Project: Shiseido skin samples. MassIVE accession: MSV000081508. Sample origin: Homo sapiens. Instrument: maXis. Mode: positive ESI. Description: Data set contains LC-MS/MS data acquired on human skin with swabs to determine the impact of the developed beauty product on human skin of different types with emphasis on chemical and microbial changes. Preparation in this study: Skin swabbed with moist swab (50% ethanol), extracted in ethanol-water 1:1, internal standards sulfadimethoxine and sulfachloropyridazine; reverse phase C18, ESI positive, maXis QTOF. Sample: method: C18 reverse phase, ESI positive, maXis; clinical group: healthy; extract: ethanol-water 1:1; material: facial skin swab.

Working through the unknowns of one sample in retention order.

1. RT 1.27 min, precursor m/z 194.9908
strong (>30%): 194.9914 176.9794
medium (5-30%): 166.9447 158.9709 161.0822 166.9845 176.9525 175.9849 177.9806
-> Ion formula C6H4NaO6+; adduct and structure open. This scan alone may not settle the call.

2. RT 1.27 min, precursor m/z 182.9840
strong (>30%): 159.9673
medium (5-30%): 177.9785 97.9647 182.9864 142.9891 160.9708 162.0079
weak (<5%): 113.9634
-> Reads as inorganic or metal-containing ion.

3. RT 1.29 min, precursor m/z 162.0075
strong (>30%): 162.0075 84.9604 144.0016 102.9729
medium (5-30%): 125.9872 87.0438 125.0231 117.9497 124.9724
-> Reads as inorganic or metal-containing ion.

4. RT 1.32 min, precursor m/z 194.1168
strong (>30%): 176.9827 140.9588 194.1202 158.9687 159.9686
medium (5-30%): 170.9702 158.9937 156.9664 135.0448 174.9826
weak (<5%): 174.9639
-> Reads as inorganic or metal-containing ion. This scan alone may not settle the call.

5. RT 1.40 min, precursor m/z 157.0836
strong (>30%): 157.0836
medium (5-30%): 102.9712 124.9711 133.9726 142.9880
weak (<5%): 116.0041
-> Best ion formula, uncertain: C6H14NaO3+. This scan alone may not settle the call.

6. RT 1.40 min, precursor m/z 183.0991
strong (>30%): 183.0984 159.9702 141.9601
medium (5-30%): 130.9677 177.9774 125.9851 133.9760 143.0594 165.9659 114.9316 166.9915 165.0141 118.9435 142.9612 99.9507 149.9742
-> Reads as inorganic or metal-containing ion. This scan alone may not settle the call.

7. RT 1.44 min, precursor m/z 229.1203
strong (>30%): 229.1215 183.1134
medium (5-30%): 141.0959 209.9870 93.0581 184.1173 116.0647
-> Ion formula C10H17N2O4+; adduct and structure open. This scan alone may not settle the call.

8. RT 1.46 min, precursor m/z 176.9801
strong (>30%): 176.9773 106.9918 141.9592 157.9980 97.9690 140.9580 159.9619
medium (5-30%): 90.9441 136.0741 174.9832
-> Reads as inorganic or metal-containing ion. This scan alone may not settle the call.

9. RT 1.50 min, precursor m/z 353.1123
strong (>30%): 307.1063 [C18H15N2O3+]
medium (5-30%): 308.1127 263.0823 [C16H11N2O2+] 353.1171 [C19H17N2O5+ precursor] 219.0522
weak (<5%): 237.0630 307.8964 336.8793 189.0463 309.1057 307.2333 238.0653 205.0374 145.0173 158.0201 289.0993 286.9604 270.8227 307.1707 317.1649 333.9526 220.0519 303.1710 337.2255 264.0807 322.0802 281.0410
-> Best ion formula, uncertain: C19H17N2O5+. This scan alone may not settle the call.

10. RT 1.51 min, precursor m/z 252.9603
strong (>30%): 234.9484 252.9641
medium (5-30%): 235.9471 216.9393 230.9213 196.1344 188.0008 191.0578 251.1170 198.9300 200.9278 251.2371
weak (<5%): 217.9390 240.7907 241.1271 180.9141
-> Reads as inorganic or metal-containing ion.

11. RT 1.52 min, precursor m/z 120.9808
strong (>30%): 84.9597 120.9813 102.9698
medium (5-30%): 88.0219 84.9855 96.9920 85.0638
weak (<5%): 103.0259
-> Mass differences fit H2O to 102.9698, 2 H2O to 84.9597.

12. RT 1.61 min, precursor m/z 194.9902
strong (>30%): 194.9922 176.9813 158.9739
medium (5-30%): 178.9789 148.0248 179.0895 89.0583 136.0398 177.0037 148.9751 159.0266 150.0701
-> Best ion formula, uncertain: C6H4NaO6+. This scan alone may not settle the call.

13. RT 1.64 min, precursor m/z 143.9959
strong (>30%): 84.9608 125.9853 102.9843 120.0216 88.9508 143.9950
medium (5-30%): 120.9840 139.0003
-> Reads as inorganic or metal-containing ion. This scan alone may not settle the call.

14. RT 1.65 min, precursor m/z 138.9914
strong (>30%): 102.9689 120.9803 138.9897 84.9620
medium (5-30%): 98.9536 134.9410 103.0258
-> Reads as calcium adduct ion (CaCH7O5+).

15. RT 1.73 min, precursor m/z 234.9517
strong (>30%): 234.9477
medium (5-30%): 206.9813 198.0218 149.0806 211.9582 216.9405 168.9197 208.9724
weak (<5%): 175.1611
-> Reads as inorganic or metal-containing ion. This scan alone may not settle the call.

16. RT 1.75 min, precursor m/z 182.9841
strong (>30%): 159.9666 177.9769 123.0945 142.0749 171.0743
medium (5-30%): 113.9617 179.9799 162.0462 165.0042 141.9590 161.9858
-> Reads as inorganic or metal-containing ion. This scan alone may not settle the call.

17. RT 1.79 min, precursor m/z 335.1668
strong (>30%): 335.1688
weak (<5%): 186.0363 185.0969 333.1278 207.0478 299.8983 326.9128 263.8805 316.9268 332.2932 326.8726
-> Best ion formula, uncertain: C13H28NaO8+. Another ion of the same compound would help confirm this.

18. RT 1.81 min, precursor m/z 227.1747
strong (>30%): 227.1751 [C12H23N2O2+ precursor]
medium (5-30%): 100.1126 [C6H14N+] 209.1648 [C12H21N2O+]
weak (<5%): 184.9713 149.0587 140.9638 210.9345 149.0111 204.9491 209.0780 202.9757 191.9418 177.0179 207.9852 199.1971
-> Ion C12H23N2O2+, likely [M+H]+ of C12H22N2O2; structure open. This scan alone may not settle the call.
Ranked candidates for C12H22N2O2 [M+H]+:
1,8-diazacyclotetradecane-2,7-dione, O=C1CCCCC(=O)NCCCCCCN1: 39%
other: 61%

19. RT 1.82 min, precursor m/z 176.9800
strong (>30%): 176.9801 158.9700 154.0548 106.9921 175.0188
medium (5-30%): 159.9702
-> Best ion formula, uncertain: C6H2NaO5+. Another ion of the same compound would help confirm this.
